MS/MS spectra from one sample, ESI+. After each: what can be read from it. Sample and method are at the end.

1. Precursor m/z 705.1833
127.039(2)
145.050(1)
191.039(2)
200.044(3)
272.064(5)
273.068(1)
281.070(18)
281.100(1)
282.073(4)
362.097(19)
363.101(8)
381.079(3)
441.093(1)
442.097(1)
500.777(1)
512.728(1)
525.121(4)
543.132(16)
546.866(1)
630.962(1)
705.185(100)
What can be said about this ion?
Neutral losses: C6H10O5 to 543.132, C6H12O6 to 525.121, C12H20O10 to 381.079. Likely formula C27H38O20 ([M+Na]+, ion C27H38NaO20+). This scan alone may not settle the call. Retention 113 s.

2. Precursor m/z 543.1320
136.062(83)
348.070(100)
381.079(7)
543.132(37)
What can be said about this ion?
Composition C21H28NaO15+; not identified further. This scan alone may not settle the call. Retention 113 s.

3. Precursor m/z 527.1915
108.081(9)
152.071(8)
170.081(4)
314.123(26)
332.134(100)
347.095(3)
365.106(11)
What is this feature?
By mass alone: 152.071 C8H10NO2+, 108.081 C7H10N+. Retention 113 s.

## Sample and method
Study organism: Viridiplantae
Mass spectrometer: Orbitrap Fusion
This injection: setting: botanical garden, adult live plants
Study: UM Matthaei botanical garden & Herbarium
